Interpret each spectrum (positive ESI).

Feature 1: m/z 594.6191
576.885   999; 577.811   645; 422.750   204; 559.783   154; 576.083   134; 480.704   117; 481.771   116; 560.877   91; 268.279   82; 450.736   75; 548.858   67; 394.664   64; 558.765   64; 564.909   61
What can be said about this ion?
Likely inorganic or metal-containing ion. RT = 66.1 min

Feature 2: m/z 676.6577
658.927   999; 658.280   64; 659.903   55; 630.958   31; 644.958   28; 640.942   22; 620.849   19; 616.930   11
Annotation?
Likely inorganic or metal-containing ion. RT = 66.2 min

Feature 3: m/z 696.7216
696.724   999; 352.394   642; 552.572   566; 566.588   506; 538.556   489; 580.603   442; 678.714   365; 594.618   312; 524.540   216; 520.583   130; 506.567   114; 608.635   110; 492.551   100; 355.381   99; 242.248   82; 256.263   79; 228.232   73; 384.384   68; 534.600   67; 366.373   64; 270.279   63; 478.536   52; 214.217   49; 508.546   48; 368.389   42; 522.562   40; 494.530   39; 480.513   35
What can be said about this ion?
Likely inorganic or metal-containing ion. RT = 66.2 min

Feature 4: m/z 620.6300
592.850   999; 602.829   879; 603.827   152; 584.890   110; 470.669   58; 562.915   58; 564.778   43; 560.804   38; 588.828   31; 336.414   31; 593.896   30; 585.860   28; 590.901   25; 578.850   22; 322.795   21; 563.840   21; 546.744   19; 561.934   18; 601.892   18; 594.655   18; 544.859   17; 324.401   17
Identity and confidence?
Likely inorganic or metal-containing ion. RT = 66.2 min

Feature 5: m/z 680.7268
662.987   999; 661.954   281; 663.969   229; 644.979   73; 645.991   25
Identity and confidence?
Likely inorganic or metal-containing ion. RT = 66.3 min

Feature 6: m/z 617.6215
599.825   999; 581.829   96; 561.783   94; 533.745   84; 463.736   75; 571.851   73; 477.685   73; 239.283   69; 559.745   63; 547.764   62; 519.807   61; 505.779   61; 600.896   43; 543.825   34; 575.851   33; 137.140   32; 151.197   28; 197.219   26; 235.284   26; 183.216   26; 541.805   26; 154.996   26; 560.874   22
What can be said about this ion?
Likely inorganic or metal-containing ion. RT = 66.4 min

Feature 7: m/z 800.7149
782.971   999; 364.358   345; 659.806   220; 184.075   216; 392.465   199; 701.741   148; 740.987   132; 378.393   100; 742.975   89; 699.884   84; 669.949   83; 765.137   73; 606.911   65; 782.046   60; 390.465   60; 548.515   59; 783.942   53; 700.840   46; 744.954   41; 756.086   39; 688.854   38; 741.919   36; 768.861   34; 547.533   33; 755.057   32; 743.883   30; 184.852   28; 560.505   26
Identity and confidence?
Ion formula probably C51H94NO5+. A better scan would help confirm this. Some main peaks are unassigned, so the spectrum may be mixed. RT = 66.4 min

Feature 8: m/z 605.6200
109.101   999 <C8H13+>; 95.086   679 <C7H11+>; 97.101   612 <C7H13+>; 123.117   607 <C9H15+>; 149.133   529 <C11H17+>; 549.480   517; 111.117   461 <C8H15+>; 265.252   310 <C18H33O+>; 125.096   293 <C8H13O+>; 121.101   292 <C9H13+>; 135.117   278 <C10H15+>; 137.132   249 <C10H17+>; 575.622   217; 587.616   214; 125.132   197 <C9H17+>; 191.180   177 <C14H23+>; 107.086   159 <C8H11+>; 266.256   141; 163.148   137 <C12H19+>; 267.270   123 <C18H35O+>; 165.164   121 <C12H21+>; 366.375   98; 247.242   94 <C18H31+>; 93.070   90 <C7H9+>; 324.360   87; 569.602   82 <C41H77+>; 205.194   80; 110.105   69
Identity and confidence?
Likely formula C41H80O2 ([M+H]+, ion C41H81O2+). RT = 66.4 min

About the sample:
Sample origin: Homo sapiens
Mass spectrometer: LTQ Orbitrap Velos
Time: 12 h
Material: primary human airway epithelial cells
Method: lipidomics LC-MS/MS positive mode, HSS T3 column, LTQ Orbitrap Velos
Treatment: icMERS-CoV infection
Title: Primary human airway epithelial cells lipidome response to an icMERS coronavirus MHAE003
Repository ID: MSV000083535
